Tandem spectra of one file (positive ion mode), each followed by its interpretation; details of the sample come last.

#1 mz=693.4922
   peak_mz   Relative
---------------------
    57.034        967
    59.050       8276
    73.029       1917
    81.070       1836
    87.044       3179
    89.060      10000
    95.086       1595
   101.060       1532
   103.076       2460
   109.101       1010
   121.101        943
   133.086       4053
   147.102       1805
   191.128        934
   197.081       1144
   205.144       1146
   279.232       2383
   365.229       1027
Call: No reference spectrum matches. Ranked ion formulas (unconfirmed): C38H70NaO9+ (100% of fragment height). Low-mass fragments fit 147.102 C7H15O3+, 133.086 C6H13O3+, 109.101 C8H13+, 103.076 C5H11O2+, 101.060 C5H9O2+, 95.086 C7H11+, 89.060 C4H9O2+, 87.044 C4H7O2+, 81.070 C6H9+, 73.029 C3H5O2+, 59.050 C3H7O+, 57.034 C3H5O+. Possible markers: 133.086 (polyethylene glycol unit), 89.060 (polyethylene glycol unit). Retention 365 s.

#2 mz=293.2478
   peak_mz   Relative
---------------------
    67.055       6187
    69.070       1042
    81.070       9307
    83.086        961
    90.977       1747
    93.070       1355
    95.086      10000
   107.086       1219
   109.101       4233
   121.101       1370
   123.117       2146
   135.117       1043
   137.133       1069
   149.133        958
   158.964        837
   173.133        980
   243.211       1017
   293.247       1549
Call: Tentatively the lipid FA 18:3 methyl ester (C19H32O2, [M+H]+). Retention 367 s.
Annotated peaks: 67.055 = C5H7+; 69.070 = C5H9+; 81.070 = C6H9+; 83.086 = C6H11+; 93.070 = C7H9+; 95.086 = C7H11+; 107.086 = C8H11+; 109.101 = C8H13+; 123.117 = C9H15+; 135.117 = C10H15+; 137.133 = C10H17+; 149.133 = C11H17+; 243.211 = C18H27+; 293.247 = C19H33O2+ precursor

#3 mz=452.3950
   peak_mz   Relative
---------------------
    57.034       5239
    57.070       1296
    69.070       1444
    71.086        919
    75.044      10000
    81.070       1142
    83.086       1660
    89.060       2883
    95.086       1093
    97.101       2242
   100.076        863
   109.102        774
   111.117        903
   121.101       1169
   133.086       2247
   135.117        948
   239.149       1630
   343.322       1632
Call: Likely formula C24H50O6 ([M+NH4]+, ion C24H54NO6+). Class: Organooxygen compounds. A better scan would help confirm this. Retention 374 s.
Annotated peaks: 57.034 = C3H5O+; 57.070 = C4H9+; 69.070 = C5H9+; 71.086 = C5H11+; 75.044 = C3H7O2+; 81.070 = C6H9+; 83.086 = C6H11+; 95.086 = C7H11+; 97.101 = C7H13+; 109.102 = C8H13+; 111.117 = C8H15+; 135.117 = C10H15+; 239.149 = C10H23O6+; 343.322 = C21H43O3+
Structure candidates for C24H50O6 [M+NH4]+, most likely first: 0.44 CCCCCCCCCCCCCCOCCOCCOCCOCCOCCO; 0.56 other

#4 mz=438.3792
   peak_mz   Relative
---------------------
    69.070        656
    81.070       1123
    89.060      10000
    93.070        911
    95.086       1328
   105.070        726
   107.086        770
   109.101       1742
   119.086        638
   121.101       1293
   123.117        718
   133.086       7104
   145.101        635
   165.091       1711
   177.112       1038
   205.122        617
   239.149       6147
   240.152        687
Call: Best ion formula, uncertain: C23H52NO6+. Retention 378 s.
Annotated peaks: 69.070 = C5H9+; 81.070 = C6H9+; 93.070 = C7H9+; 95.086 = C7H11+; 105.070 = C8H9+; 107.086 = C8H11+; 109.101 = C8H13+; 119.086 = C9H11+; 123.117 = C9H15+; 145.101 = C11H13+; 165.091 = C10H13O2+; 239.149 = C10H23O6+
Structure candidates for C23H48O6 [M+NH4]+, most likely first: 0.10 2-[2-[2-[2-(2-tridecoxyethoxy)ethoxy]ethoxy]ethoxy]ethanol, CCCCCCCCCCCCCOCCOCCOCCOCCOCCO; 0.90 other

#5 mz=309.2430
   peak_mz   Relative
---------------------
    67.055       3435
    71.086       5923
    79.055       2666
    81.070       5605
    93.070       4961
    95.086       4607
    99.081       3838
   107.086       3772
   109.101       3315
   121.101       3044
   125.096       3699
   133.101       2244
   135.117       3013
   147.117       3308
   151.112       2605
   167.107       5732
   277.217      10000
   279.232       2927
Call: Tentatively the lipid FA 18:3;O methyl ester (C19H32O3, [M+H]+). Retention 383 s.
Annotated peaks: 67.055 = C5H7+; 71.086 = C5H11+; 79.055 = C6H7+; 81.070 = C6H9+; 93.070 = C7H9+; 95.086 = C7H11+; 99.081 = C6H11O+; 107.086 = C8H11+; 109.101 = C8H13+; 125.096 = C8H13O+; 133.101 = C10H13+; 135.117 = C10H15+; 147.117 = C11H15+; 151.112 = C10H15O+; 167.107 = C10H15O2+; 277.217 = C18H29O2+; 279.232 = C18H31O2+

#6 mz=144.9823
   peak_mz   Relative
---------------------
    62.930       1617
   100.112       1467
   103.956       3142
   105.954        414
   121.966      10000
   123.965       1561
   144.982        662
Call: Reads as inorganic or metal-containing ion. Retention 396 s.

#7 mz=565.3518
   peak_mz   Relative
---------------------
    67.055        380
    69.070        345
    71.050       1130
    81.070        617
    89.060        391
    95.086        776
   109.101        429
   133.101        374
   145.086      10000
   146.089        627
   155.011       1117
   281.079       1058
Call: Best ion formula, uncertain: C28H54O9P+. Retention 396 s.
Annotated peaks: 71.050 = C4H7O+; 81.070 = C6H9+; 95.086 = C7H11+; 109.101 = C8H13+; 145.086 = C7H13O3+; 155.011 = C3H8O5P+; 281.079 = C10H18O7P+

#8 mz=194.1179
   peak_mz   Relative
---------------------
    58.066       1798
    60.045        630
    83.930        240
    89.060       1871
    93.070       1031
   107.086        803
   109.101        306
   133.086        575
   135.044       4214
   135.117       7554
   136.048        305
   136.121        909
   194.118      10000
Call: Best ion formula, uncertain: C11H16NO2+. Retention 398 s.
Annotated peaks: 58.066 = C3H8N+; 60.045 = C2H6NO+; 93.070 = C7H9+; 107.086 = C8H11+; 109.101 = C8H13+; 135.044 = C8H7O2+; 135.117 = C10H15+; 194.118 = C11H16NO2+ precursor
Structure candidates, most likely first: 0.30 (3-carboxyphenyl)methyl-trimethylazanium, C[N+](C)(C)Cc1cccc(C(=O)O)c1 as [M]+; 0.17 (4-carboxyphenyl)methyl-trimethylazanium, C[N+](C)(C)Cc1ccc(C(=O)O)cc1 as [M]+; 0.07 1,3-Benzodioxolylbutanamine, CCC(N)Cc1ccc2c(c1)OCO2 as [M+H]+; 0.46 other

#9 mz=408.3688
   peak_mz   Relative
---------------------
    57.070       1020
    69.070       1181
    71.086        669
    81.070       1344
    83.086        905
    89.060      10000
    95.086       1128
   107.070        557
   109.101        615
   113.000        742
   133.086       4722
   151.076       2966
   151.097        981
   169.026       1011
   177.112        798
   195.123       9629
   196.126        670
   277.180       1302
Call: Likely formula C22H46O5 ([M+NH4]+, ion C22H50NO5+). Class: Organooxygen compounds. Retention 402 s.
Annotated peaks: 57.070 = C4H9+; 69.070 = C5H9+; 71.086 = C5H11+; 81.070 = C6H9+; 83.086 = C6H11+; 95.086 = C7H11+; 107.070 = C4H11O3+; 109.101 = C8H13+; 151.097 = C6H15O4+; 195.123 = C8H19O5+
Structure candidates for C22H46O5 [M+NH4]+, most likely first: 0.29 2-[2-[2-(2-tetradecoxyethoxy)ethoxy]ethoxy]ethanol, CCCCCCCCCCCCCCOCCOCCOCCOCCO; 0.03 CCCCCCCCCCCCC(C)OCCOCCOCCOCCO (in silico); 0.68 other

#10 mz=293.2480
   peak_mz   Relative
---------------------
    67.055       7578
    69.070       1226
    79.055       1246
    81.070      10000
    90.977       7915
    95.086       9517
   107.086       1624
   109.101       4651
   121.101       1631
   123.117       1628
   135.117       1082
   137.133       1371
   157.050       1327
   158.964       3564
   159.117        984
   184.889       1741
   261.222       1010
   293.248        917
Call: Tentatively the lipid FA 18:3 methyl ester (C19H32O2, [M+H]+). Retention 406 s.
Annotated peaks: 67.055 = C5H7+; 69.070 = C5H9+; 79.055 = C6H7+; 81.070 = C6H9+; 95.086 = C7H11+; 107.086 = C8H11+; 109.101 = C8H13+; 123.117 = C9H15+; 135.117 = C10H15+; 137.133 = C10H17+; 159.117 = C12H15+; 261.222 = C18H29O+; 293.248 = C19H33O2+ precursor

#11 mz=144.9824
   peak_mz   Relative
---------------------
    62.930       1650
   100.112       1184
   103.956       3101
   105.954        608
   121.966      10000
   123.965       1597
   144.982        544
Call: Reads as inorganic or metal-containing ion. Retention 408 s.

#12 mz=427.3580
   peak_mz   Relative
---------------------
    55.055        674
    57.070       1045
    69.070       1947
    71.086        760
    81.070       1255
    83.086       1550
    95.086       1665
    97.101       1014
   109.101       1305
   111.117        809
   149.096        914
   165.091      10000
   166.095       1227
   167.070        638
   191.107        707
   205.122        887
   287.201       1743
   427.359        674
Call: Likely formula C29H46O2 ([M+H]+, ion C29H47O2+). Class: Prenol lipids. Retention 409 s.
Annotated peaks: 55.055 = C4H7+; 57.070 = C4H9+; 69.070 = C5H9+; 71.086 = C5H11+; 81.070 = C6H9+; 83.086 = C6H11+; 95.086 = C7H11+; 97.101 = C7H13+; 109.101 = C8H13+; 111.117 = C8H15+; 149.096 = C10H13O+; 165.091 = C10H13O2+; 191.107 = C12H15O2+; 205.122 = C13H17O2+; 287.201 = C19H27O2+; 427.359 = C29H47O2+ precursor
Structure candidates for C29H46O2 [M+H]+, most likely first: 0.49 CC(C)=CCCC(C)=CCCC(C)CCCC1(C)CCc2c(C)c(O)c(C)c(C)c2O1; 0.51 other

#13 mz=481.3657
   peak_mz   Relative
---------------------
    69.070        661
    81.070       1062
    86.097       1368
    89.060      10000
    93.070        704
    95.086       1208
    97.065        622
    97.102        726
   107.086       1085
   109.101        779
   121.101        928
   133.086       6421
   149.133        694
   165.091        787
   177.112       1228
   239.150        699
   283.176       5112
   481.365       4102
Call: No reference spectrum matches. No confident formula. Low-mass fragments fit 165.091 C10H13O2+, 149.133 C11H17+, 133.086 C6H13O3+, 109.101 C8H13+, 107.086 C8H11+, 97.102 C7H13+, 97.065 C6H9O+, 95.086 C7H11+, 93.070 C7H9+, 89.060 C4H9O2+, 86.097 C5H12N+, 81.070 C6H9+, 69.070 C5H9+. Possible markers: 133.086 (polyethylene glycol unit), 89.060 (polyethylene glycol unit). Retention 411 s.

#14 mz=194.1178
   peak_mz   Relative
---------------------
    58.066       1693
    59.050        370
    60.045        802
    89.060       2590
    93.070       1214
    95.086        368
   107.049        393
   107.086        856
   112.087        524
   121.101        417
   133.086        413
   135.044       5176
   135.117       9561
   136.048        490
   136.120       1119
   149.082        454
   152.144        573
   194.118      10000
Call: Best ion formula, uncertain: C11H16NO2+. Retention 412 s.
Annotated peaks: 58.066 = C3H8N+; 60.045 = C2H6NO+; 93.070 = C7H9+; 107.049 = C7H7O+; 107.086 = C8H11+; 135.044 = C8H7O2+; 135.117 = C10H15+; 194.118 = C11H16NO2+ precursor
Structure candidates, most likely first: 0.30 (3-carboxyphenyl)methyl-trimethylazanium, C[N+](C)(C)Cc1cccc(C(=O)O)c1 as [M]+; 0.17 (4-carboxyphenyl)methyl-trimethylazanium, C[N+](C)(C)Cc1ccc(C(=O)O)cc1 as [M]+; 0.07 1,3-Benzodioxolylbutanamine, CCC(N)Cc1ccc2c(c1)OCO2 as [M+H]+; 0.46 other

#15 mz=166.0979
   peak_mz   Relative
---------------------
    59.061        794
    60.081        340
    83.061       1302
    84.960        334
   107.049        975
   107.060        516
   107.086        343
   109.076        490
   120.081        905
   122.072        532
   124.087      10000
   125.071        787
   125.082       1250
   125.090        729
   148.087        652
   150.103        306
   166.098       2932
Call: Likely formula C8H11N3O ([M+H]+, ion C8H12N3O+). Retention 412 s.
Annotated peaks: 59.061 = C2H7N2+; 83.061 = C4H7N2+; 107.049 = C7H7O+; 107.060 = C6H7N2+; 109.076 = C6H9N2+; 122.072 = C6H8N3+; 124.087 = C6H10N3+; 125.071 = C6H9N2O+; 148.087 = C8H10N3+; 166.098 = C8H12N3O+ precursor
Structure candidates for C8H11N3O [M+H]+, most likely first: 0.09 N-(2,5-dimethylpyrimidin-4-yl)acetamide, CC(=O)Nc1nc(C)ncc1C (in silico); 0.04 CC(=O)Nc1cnc(C)nc1C (in silico); 0.04 CC(=O)Nc1nc(C)cnc1C (in silico); 0.83 other

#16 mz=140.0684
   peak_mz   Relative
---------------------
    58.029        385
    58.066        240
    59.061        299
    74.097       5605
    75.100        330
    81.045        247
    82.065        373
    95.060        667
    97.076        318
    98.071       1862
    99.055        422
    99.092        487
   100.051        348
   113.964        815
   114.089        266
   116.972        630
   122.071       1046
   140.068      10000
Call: Ion formula C5H11NNaO2+; adduct and structure open. This ion alone may not settle the call. Retention 419 s.

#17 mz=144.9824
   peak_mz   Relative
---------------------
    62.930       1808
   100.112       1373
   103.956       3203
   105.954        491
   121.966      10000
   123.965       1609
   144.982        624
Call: Reads as inorganic or metal-containing ion. Retention 419 s.

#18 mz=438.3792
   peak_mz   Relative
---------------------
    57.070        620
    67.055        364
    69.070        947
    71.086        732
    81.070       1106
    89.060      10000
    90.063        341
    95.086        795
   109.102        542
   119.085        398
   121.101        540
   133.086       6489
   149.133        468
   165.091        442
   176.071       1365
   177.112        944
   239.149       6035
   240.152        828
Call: Likely formula C23H48O6 ([M+NH4]+, ion C23H52NO6+). Class: Organooxygen compounds. Retention 420 s.
Annotated peaks: 57.070 = C4H9+; 69.070 = C5H9+; 71.086 = C5H11+; 81.070 = C6H9+; 95.086 = C7H11+; 109.102 = C8H13+; 149.133 = C11H17+; 165.091 = C10H13O2+; 239.149 = C10H23O6+
Structure candidates for C23H48O6 [M+NH4]+, most likely first: 0.13 2-[2-[2-[2-(2-tridecoxyethoxy)ethoxy]ethoxy]ethoxy]ethanol, CCCCCCCCCCCCCOCCOCCOCCOCCOCCO; 0.08 CCCCCCCCCCCC(C)OCCOCCOCCOCCOCCO (in silico); 0.03 CCCCCCCC(CCCCC)OCCOCCOCCOCCOCCO; 0.76 other

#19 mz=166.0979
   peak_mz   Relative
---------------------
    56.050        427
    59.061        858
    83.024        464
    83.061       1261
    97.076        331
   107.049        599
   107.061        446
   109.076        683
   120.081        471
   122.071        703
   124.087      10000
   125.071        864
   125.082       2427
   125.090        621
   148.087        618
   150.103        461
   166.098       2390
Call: Likely formula C8H11N3O ([M+H]+, ion C8H12N3O+). Retention 423 s.
Annotated peaks: 56.050 = C3H6N+; 59.061 = C2H7N2+; 83.024 = C3H3N2O+; 83.061 = C4H7N2+; 107.049 = C7H7O+; 107.061 = C6H7N2+; 109.076 = C6H9N2+; 122.071 = C6H8N3+; 124.087 = C6H10N3+; 125.071 = C6H9N2O+; 148.087 = C8H10N3+; 166.098 = C8H12N3O+ precursor
Structure candidates for C8H11N3O [M+H]+, most likely first: 0.09 N-(2,5-dimethylpyrimidin-4-yl)acetamide, CC(=O)Nc1nc(C)ncc1C (in silico); 0.04 CC(=O)Nc1cnc(C)nc1C (in silico); 0.04 CC(=O)Nc1nc(C)cnc1C (in silico); 0.83 other

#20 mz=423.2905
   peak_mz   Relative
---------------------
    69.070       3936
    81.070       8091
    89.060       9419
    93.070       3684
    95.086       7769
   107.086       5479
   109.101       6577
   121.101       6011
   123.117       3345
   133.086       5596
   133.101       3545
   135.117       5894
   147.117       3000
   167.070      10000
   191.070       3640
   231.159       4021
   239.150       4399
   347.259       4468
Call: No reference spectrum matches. No confident formula. Low-mass fragments fit 167.070 C9H11O3+, 147.117 C11H15+, 135.117 C10H15+, 133.101 C10H13+, 133.086 C6H13O3+, 123.117 C9H15+, 109.101 C8H13+, 107.086 C8H11+, 95.086 C7H11+, 93.070 C7H9+, 89.060 C4H9O2+, 81.070 C6H9+, 69.070 C5H9+. Possible markers: 133.086 (polyethylene glycol unit), 89.060 (polyethylene glycol unit). Retention 426 s.

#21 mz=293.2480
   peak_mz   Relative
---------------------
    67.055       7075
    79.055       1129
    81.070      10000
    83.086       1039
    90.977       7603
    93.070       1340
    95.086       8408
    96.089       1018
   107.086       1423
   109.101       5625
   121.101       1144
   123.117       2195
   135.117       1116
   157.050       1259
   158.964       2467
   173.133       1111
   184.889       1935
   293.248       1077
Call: Tentatively the lipid FA 18:3 methyl ester (C19H32O2, [M+H]+). Retention 428 s.
Annotated peaks: 67.055 = C5H7+; 79.055 = C6H7+; 81.070 = C6H9+; 83.086 = C6H11+; 93.070 = C7H9+; 95.086 = C7H11+; 107.086 = C8H11+; 109.101 = C8H13+; 123.117 = C9H15+; 135.117 = C10H15+; 293.248 = C19H33O2+ precursor

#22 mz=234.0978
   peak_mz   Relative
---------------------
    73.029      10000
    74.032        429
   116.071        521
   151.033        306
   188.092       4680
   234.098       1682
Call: Likely formula C9H15NO6 ([M+H]+, ion C9H16NO6+). Class: Carboxylic acids and derivatives. A better scan would help confirm this. Retention 429 s.
Annotated peaks: 73.029 = C3H5O2+; 116.071 = C5H10NO2+; 188.092 = C8H14NO4+; 234.098 = C9H16NO6+ precursor
Structure candidates for C9H15NO6 [M+H]+, most likely first: 0.41 2-[bis(2-formyloxyethyl)amino]ethyl formate, O=COCCN(CCOC=O)CCOC=O; 0.04 3-[bis(2-formyloxyethyl)amino]propanoic acid, O=COCCN(CCOC=O)CCC(=O)O; 0.55 other

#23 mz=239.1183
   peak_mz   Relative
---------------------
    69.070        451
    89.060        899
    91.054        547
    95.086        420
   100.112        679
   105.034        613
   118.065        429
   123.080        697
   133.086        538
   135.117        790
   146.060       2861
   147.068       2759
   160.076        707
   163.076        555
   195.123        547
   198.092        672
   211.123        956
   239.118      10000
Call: Likely formula C15H14N2O ([M+H]+, ion C15H15N2O+). A better scan would help confirm this. Retention 435 s.
Annotated peaks: 69.070 = C5H9+; 91.054 = C7H7+; 95.086 = C7H11+; 105.034 = C7H5O+; 118.065 = C8H8N+; 123.080 = C8H11O+; 146.060 = C9H8NO+; 147.068 = C9H9NO+•; 160.076 = C10H10NO+; 198.092 = C13H12NO+; 211.123 = C14H15N2+; 239.118 = C15H15N2O+ precursor
Structure candidates for C15H14N2O [M+H]+, most likely first: 0.09 1-methyl-3-(pyridin-4-ylmethyl)-3H-indol-2-one, CN1C(=O)C(Cc2ccncc2)c2ccccc21; 0.03 1-methyl-3-(pyridin-3-ylmethyl)-3H-indol-2-one, CN1C(=O)C(Cc2cccnc2)c2ccccc21; 0.88 other

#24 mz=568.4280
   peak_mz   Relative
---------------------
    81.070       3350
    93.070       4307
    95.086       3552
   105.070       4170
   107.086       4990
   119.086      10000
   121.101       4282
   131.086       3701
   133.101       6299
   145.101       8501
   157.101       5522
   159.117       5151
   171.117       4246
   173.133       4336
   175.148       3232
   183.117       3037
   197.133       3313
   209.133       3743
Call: Best ion formula, uncertain: C36H59NO2P+. This ion alone may not settle the call. Retention 438 s.

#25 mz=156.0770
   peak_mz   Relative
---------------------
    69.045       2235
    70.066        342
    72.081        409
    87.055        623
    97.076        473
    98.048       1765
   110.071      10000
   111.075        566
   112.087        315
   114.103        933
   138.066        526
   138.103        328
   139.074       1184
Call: [M+H]+ of C6H9N3O2, probably histidine, NC(Cc1c[nH]cn1)C(=O)O. Retention 441 s.
Annotated peaks: 69.045 = C3H5N2+; 72.081 = C4H10N+; 87.055 = C3H7N2O+; 97.076 = C5H9N2+; 110.071 = C5H8N3+ histidine immonium; 138.066 = C6H8N3O+; 139.074 = C6H9N3O+•
Structure candidates for C6H9N3O2 [M+H]+, most likely first: 0.77 histidine, NC(Cc1c[nH]cn1)C(=O)O; 0.23 other

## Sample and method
Sample origin: Mus musculus
Acquired on: Q Exactive
Method: C18 positive mode DDA Q Exactive
Material: feces
Dataset: Maternal Infant Mouse Antibiotics
Tags: antibiotics, milk
